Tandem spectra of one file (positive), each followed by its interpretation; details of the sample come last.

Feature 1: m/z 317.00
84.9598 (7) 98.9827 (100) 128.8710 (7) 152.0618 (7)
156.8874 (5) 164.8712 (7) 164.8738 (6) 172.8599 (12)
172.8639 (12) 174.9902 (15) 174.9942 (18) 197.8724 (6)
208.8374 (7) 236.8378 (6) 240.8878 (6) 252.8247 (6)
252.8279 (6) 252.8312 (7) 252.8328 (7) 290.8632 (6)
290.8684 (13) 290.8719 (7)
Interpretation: Likely inorganic or metal-containing ion. Estimated probability 0.65. Eluted at 23.2 min.

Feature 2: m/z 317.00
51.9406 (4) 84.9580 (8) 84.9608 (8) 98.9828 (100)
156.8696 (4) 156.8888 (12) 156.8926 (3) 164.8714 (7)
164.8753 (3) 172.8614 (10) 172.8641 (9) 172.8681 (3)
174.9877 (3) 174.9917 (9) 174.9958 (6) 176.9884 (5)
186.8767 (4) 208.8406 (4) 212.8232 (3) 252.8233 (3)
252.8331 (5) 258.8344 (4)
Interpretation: Likely inorganic or metal-containing ion. Estimated probability 0.65. Eluted at 23.2 min.

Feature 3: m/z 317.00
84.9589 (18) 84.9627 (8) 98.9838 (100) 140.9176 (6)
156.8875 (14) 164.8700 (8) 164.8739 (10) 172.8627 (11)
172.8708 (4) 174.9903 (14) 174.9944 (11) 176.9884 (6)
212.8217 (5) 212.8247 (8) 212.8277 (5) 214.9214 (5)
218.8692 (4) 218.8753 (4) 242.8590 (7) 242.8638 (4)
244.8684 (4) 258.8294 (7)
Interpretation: Likely inorganic or metal-containing ion. Estimated probability 0.65. Eluted at 23.2 min.

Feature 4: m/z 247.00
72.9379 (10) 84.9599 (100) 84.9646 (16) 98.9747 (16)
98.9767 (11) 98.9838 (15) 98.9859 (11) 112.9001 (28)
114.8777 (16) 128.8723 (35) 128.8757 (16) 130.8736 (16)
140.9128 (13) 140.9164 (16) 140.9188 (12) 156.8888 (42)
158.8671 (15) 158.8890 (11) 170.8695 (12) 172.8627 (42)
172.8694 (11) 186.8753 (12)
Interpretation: Likely inorganic or metal-containing ion. Estimated probability 0.80. Eluted at 23.2 min.

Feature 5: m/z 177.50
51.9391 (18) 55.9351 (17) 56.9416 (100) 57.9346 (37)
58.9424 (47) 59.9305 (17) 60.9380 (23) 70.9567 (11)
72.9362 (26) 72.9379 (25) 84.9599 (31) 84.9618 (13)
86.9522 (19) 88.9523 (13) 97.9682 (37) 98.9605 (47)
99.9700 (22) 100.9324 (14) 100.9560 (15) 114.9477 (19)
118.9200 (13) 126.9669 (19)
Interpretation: Likely inorganic or metal-containing ion. Estimated probability 0.80. Eluted at 23.2 min.

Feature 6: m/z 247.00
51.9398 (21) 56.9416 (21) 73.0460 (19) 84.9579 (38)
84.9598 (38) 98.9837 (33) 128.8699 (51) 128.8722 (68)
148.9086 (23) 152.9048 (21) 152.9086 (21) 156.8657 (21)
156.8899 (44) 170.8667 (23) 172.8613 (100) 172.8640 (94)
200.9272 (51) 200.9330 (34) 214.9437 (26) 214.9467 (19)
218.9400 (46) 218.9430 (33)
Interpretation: Likely inorganic or metal-containing ion. Estimated probability 0.80. Eluted at 23.2 min.

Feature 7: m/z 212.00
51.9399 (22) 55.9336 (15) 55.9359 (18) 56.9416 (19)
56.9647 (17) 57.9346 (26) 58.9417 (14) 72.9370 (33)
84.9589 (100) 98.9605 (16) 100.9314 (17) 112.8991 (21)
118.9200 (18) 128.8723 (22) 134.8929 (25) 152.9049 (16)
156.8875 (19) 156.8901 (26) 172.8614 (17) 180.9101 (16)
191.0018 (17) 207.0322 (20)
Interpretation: Likely inorganic or metal-containing ion. Estimated probability 0.65. Eluted at 23.2 min.

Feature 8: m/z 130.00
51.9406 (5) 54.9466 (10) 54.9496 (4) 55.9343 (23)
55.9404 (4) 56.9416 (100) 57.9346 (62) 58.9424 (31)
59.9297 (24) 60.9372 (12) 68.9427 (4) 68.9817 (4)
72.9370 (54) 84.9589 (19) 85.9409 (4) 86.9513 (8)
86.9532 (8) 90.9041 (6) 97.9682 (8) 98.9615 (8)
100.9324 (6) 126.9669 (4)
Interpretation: Likely inorganic or metal-containing ion. Estimated probability 0.80. Eluted at 23.2 min.

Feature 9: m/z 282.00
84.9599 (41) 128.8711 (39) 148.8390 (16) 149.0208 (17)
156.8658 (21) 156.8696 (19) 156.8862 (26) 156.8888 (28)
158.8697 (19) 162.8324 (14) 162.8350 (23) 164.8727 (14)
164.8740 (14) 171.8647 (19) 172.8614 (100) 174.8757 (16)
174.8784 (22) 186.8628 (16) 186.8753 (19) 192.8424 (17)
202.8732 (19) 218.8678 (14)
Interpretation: Likely inorganic or metal-containing ion. Estimated probability 0.65. Eluted at 23.2 min.

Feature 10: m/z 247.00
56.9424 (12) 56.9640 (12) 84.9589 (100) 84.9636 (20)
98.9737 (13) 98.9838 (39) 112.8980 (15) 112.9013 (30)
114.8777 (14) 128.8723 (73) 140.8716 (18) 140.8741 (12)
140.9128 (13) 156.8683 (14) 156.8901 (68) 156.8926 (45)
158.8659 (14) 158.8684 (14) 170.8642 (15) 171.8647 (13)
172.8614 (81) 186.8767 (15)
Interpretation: Likely inorganic or metal-containing ion. Estimated probability 0.80. Eluted at 23.2 min.

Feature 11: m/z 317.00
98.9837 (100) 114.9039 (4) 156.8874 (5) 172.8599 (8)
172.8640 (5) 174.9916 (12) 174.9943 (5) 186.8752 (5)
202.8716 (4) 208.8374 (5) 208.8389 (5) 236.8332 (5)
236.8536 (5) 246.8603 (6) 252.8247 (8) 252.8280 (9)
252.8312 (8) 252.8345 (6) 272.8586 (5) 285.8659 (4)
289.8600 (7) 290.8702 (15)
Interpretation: Likely inorganic or metal-containing ion. Estimated probability 0.65. Eluted at 23.2 min.

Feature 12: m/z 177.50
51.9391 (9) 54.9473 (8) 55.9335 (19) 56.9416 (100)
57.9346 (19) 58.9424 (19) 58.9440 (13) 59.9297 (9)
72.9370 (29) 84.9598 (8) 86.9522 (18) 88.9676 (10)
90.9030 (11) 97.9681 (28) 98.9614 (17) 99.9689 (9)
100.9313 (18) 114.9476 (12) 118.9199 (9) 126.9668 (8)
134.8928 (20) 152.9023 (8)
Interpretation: Likely inorganic or metal-containing ion. Estimated probability 0.80. Eluted at 23.2 min.

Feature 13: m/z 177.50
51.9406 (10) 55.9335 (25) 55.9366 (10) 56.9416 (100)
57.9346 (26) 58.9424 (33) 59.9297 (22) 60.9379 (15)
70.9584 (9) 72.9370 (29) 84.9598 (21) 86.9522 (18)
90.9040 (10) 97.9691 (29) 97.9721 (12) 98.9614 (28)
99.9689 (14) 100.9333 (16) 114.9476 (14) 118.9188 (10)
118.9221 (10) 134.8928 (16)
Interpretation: Likely inorganic or metal-containing ion. Estimated probability 0.80. Eluted at 23.2 min.

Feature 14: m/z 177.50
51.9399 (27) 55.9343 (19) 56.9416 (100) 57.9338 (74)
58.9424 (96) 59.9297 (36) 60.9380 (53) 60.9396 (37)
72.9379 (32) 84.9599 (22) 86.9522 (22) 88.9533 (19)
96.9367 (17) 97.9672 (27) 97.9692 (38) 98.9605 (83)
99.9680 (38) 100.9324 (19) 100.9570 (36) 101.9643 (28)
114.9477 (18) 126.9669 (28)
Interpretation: Likely inorganic or metal-containing ion. Estimated probability 0.80. Eluted at 23.2 min.

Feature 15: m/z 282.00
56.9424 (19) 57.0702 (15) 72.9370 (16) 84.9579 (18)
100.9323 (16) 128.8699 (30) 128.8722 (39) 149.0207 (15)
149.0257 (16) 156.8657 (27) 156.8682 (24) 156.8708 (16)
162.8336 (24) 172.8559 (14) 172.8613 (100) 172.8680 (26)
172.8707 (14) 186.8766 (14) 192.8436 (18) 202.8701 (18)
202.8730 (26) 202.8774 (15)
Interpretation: Likely inorganic or metal-containing ion. Estimated probability 0.80. Eluted at 23.2 min.

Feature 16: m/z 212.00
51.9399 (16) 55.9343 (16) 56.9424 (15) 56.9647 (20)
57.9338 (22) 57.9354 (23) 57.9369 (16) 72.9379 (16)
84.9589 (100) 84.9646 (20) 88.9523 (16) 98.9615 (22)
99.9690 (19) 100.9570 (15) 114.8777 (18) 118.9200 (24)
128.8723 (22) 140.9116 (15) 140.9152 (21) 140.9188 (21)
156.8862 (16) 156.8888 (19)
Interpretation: Likely inorganic or metal-containing ion. Estimated probability 0.65. Eluted at 23.2 min.

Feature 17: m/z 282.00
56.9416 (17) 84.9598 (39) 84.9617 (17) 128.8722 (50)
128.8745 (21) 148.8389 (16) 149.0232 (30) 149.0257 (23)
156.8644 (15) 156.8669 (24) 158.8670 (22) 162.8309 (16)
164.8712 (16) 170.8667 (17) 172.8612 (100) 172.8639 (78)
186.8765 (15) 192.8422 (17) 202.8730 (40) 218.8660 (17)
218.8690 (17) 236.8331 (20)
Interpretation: Likely inorganic or metal-containing ion. Estimated probability 0.80. Eluted at 23.2 min.

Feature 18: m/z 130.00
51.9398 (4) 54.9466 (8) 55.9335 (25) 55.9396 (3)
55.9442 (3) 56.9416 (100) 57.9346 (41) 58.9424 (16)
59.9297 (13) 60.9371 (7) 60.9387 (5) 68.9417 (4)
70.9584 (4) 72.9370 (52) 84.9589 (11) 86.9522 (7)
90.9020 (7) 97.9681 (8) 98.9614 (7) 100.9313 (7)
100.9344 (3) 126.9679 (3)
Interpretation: Likely inorganic or metal-containing ion. Estimated probability 0.80. Eluted at 23.2 min.

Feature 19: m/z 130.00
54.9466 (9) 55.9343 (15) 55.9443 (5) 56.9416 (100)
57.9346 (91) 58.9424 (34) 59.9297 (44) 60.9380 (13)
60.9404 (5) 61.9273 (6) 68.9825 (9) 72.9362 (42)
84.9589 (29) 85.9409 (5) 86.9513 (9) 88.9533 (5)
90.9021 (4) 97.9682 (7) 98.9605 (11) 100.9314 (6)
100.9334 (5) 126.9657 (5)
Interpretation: Likely inorganic or metal-containing ion. Estimated probability 0.80. Eluted at 23.2 min.

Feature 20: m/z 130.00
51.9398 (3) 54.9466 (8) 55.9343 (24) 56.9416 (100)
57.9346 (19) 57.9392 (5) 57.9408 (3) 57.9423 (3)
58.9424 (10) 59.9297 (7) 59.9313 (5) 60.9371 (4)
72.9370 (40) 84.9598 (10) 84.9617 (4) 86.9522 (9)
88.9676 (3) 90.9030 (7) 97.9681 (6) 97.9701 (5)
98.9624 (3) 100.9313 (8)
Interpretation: Likely inorganic or metal-containing ion. Estimated probability 0.80. Eluted at 23.2 min.

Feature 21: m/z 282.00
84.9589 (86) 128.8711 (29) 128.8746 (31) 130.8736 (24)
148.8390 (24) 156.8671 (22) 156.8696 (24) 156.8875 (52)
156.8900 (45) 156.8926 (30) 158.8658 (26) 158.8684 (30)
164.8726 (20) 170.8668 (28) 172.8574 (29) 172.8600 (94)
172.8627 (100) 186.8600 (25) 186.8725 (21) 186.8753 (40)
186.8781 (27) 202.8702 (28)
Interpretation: Likely inorganic or metal-containing ion. Estimated probability 0.80. Eluted at 23.2 min.

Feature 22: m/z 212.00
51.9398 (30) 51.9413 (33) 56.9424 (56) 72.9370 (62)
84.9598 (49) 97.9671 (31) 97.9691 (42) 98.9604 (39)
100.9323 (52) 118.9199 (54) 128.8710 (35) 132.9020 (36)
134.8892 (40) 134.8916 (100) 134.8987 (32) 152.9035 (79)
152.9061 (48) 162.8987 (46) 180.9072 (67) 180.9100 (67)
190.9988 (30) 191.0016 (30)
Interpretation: Likely inorganic or metal-containing ion. Estimated probability 0.80. Eluted at 23.2 min.

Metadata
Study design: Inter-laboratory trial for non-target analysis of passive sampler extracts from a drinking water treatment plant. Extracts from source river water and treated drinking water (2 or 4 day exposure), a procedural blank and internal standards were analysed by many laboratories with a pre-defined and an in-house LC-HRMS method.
Run type: blank
Method: in-house method, reversed-phase LC-HRMS
